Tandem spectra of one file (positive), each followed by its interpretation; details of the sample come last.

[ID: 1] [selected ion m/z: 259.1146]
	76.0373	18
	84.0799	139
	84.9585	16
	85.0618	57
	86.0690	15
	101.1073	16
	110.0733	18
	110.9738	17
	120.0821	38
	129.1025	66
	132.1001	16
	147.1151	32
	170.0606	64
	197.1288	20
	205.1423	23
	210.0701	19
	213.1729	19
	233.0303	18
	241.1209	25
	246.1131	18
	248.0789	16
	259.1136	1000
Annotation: Small ions: 101.1073 C5H13N2+, 84.0799 C5H10N+. It comes off at 2.0 min.

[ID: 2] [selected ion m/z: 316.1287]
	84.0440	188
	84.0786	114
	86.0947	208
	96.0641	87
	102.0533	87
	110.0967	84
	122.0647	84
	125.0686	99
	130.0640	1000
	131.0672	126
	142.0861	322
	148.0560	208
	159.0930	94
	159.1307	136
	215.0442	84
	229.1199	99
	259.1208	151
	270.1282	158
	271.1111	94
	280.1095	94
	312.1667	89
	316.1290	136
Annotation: Ion C16H18N3O4+, likely [M+H]+ of C16H17N3O4; structure open. It comes off at 2.0 min.
Fragment ions: 316.1290 = C16H18N3O4+ precursor | 259.1208 = C15H17NO3+• | 215.0442 = C11H7N2O3+ (loss of C5H11NO) | 142.0861 = C7H12NO2+ (loss of C9H6N2O2) | 130.0640 = C9H8N+ (loss of C7H10N2O4) | 110.0967 = C7H12N+ | 102.0533 = C4H8NO2+ | 84.0440 = C4H6NO+

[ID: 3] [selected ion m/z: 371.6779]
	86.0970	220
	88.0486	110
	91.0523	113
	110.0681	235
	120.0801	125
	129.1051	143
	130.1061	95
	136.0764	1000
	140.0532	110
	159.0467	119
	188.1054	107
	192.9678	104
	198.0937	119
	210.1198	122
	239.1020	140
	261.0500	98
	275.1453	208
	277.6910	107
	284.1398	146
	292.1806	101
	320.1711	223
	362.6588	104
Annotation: Small ions: 120.0801 C8H10N+, 86.0970 C5H12N+. It comes off at 2.0 min.

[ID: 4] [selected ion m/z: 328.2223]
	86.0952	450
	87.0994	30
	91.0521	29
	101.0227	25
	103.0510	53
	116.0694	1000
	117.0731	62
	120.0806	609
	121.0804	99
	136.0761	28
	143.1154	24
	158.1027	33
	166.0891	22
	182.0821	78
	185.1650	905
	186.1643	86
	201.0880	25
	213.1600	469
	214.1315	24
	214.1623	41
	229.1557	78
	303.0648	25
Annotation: [M+H]+ of C16H29N3O4; a weak lead is Ile-Val-Pro, CCC(C)C(N)C(=O)NC(C(=O)N1CCCC1C(=O)O)C(C)C or something close to it. It comes off at 2.0 min.
Fragment ions: 213.1600 = C11H21N2O2+ (loss of C5H9NO2) | 185.1650 = C10H21N2O+ (loss of C6H9NO3) | 120.0806 = C8H10N+ | 116.0694 = C5H10NO2+ | 86.0952 = C5H12N+
Chance of each structure for C16H29N3O4 [M+H]+: Val-Leu-Pro, CC(C)CC(NC(=O)C(N)C(C)C)C(=O)N1CCCC1C(=O)O, p=29% | Val-Ile-Pro, CCC(C)C(NC(=O)C(N)C(C)C)C(=O)N1CCCC1C(=O)O, p=14% | Ile-Val-Pro, CCC(C)C(N)C(=O)NC(C(=O)N1CCCC1C(=O)O)C(C)C, p=6% | Leu-Val-Pro, CC(C)CC(N)C(=O)NC(C(=O)N1CCCC1C(=O)O)C(C)C, p=5% | something else, p=46%

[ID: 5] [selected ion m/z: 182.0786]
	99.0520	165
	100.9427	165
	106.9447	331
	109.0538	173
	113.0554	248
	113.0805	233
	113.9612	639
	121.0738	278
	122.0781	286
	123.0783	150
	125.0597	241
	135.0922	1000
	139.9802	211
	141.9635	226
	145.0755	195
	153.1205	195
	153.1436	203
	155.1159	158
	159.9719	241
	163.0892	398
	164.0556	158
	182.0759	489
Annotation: Composition C7H13NNaO3+; not identified further. Another ion of the same compound would help confirm this. It comes off at 2.1 min.

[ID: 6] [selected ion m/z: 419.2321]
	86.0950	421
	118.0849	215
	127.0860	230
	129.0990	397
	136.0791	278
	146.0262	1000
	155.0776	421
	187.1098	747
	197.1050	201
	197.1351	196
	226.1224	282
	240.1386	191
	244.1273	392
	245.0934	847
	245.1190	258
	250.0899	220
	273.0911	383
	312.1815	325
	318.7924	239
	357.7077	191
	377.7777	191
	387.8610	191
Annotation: Small ions: 118.0849 C5H12NO2+, 86.0950 C5H12N+. It comes off at 2.1 min.

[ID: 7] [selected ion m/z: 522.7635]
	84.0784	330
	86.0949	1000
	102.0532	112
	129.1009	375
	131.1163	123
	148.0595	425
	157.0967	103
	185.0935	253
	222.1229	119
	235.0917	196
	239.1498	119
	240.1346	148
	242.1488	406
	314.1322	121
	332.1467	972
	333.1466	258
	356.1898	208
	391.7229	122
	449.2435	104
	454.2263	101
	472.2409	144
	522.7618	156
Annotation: Small ions: 102.0532 C4H8NO2+, 86.0949 C5H12N+. It comes off at 2.1 min.

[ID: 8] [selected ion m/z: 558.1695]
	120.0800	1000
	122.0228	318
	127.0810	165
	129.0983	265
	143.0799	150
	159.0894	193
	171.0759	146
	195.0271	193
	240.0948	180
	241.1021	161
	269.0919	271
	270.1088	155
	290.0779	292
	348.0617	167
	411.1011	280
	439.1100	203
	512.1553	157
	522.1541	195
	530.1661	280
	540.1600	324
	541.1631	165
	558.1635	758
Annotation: Ion C22H32N5O8S2+, likely [M+H]+ of C22H31N5O8S2; structure open. This scan alone may not settle the call. It comes off at 2.1 min.
Fragment ions: 558.1635 = C22H32N5O8S2+ precursor | 541.1631 = C22H31N5O7S2+• | 439.1100 = C18H23N4O5S2+ (loss of C4H9NO3) | 195.0271 = C9H7O5+ | 171.0759 = C7H11N2O3+ | 143.0799 = C6H11N2O2+ | 122.0228 = C6H4NO2+ | 120.0800 = C8H10N+

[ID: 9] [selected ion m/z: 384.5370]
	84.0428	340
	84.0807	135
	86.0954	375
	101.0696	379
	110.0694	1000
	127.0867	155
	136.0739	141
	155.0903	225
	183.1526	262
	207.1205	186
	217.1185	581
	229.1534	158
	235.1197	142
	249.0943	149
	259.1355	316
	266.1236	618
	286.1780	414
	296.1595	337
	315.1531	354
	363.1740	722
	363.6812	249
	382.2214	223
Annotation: Small ions: 127.0867 C6H11N2O+, 101.0696 C4H9N2O+, 86.0954 C5H12N+, 84.0807 C5H10N+. It comes off at 2.2 min.

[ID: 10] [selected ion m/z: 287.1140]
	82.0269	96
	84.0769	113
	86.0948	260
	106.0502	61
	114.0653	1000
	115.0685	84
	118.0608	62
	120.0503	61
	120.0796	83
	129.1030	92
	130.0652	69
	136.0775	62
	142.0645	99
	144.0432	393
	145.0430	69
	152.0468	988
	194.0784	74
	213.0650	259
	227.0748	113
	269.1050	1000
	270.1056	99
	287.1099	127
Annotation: Ion C14H15N4O3+, likely [M+H]+ of C14H14N4O3; structure open. It comes off at 2.2 min.
Fragment ions: 287.1099 = C14H15N4O3+ precursor | 213.0650 = C12H9N2O2+ (loss of C2H6N2O) | 152.0468 = C8H8O3+• | 144.0432 = C9H6NO+ (loss of C5H9N3O2) | 142.0645 = C10H8N+ (loss of C4H7N3O3) | 130.0652 = C9H8N+ (loss of C5H7N3O3) | 120.0796 = C8H10N+ (loss of C6H5N3O3) | 118.0608 = C3H8N3O2+ (loss of C11H7NO) | 114.0653 = C4H8N3O+ (loss of C10H7NO2) | 106.0502 = C3H8NO3+ (loss of C11H7N3)

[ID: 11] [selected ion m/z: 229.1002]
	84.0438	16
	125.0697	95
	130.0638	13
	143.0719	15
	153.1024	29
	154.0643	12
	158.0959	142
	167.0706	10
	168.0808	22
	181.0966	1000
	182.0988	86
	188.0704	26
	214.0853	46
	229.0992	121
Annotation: [M+H]+ of C10H16N2O2S; a weak lead is cyclo(methionylpropyl), CSCCC1NC(=O)C2CCCN2C1=O or something close to it. Class: Carboxylic acids and derivatives. It comes off at 2.2 min.
Fragment ions: 229.0992 = C10H17N2O2S+ precursor | 181.0966 = C9H13N2O2+ (loss of CH4S) | 125.0697 = C6H9N2O+ (loss of C4H8OS)
Chance of each structure for C10H16N2O2S [M+H]+: cyclo(methionylpropyl), CSCCC1NC(=O)C2CCCN2C1=O, p=64% | something else, p=36%

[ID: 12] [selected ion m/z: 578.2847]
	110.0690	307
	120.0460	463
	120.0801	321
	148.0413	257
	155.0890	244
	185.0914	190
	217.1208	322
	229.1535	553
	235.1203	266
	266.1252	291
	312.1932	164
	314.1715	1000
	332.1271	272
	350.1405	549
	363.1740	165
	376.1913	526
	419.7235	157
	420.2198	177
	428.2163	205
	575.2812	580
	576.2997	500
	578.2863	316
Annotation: Ion C24H44N5O9S+, likely [M+H]+ of C24H43N5O9S; structure open. It comes off at 2.2 min.
Fragment ions: 578.2863 = C24H44N5O9S+ precursor | 376.1913 = C21H30NO3S+ | 363.1740 = C15H27N2O8+ | 350.1405 = C14H24NO9+ | 229.1535 = C11H21N2O3+ | 217.1208 = C14H17O2+ | 185.0914 = C8H13N2O3+ | 155.0890 = C9H15S+ | 148.0413 = C5H10NO2S+ | 120.0801 = C8H10N+
Chance of each structure for C24H43N5O9S [M+H]+: CC(C)CC(NC(=O)C1CCCN1C(=O)C(CCS(C)=O)NC(=O)C(NC(=O)C(N)C(C)O)C(C)O)C(=O)O (in silico), p=7% | CCC(C)C(NC(=O)C1CCCN1C(=O)C(CCS(C)=O)NC(=O)C(NC(=O)C(N)C(C)O)C(C)O)C(=O)O (in silico), p=3% | something else, p=90%

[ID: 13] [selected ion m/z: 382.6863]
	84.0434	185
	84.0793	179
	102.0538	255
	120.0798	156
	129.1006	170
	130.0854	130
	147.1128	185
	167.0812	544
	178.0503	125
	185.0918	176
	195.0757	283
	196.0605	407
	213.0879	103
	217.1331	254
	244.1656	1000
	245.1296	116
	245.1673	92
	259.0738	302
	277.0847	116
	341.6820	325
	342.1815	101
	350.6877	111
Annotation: Small ions: 120.0798 C8H10N+, 102.0538 C4H8NO2+, 84.0793 C5H10N+. It comes off at 2.2 min.

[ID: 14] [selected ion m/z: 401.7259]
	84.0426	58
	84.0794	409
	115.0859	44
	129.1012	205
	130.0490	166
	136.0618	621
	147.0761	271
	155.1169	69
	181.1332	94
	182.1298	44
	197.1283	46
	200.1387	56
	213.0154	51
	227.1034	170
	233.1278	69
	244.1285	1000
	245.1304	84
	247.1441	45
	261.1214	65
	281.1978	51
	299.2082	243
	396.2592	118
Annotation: Small ions: 130.0490 C5H8NO3+, 84.0794 C5H10N+. It comes off at 2.2 min.

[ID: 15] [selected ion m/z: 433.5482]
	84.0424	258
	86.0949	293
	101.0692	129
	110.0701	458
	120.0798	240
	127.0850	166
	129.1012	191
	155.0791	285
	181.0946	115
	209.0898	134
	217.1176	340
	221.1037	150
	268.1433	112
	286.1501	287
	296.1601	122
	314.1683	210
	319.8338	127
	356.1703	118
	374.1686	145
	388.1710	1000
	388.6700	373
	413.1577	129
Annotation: Small ions: 120.0798 C8H10N+, 101.0692 C4H9N2O+, 86.0949 C5H12N+. It comes off at 2.2 min.

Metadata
Source given for the study: Homo sapiens
MS platform: maXis
Sample metadata: material: culture supernatant; method: C18 reverse phase, positive ESI, maXis Impact HD; extract: SPE, 100% methanol elution; medium: reinforced clostridial medium; strain: Bifidobacterium sp. MSTE12; setting: anaerobic
Study: HMP cultures full set
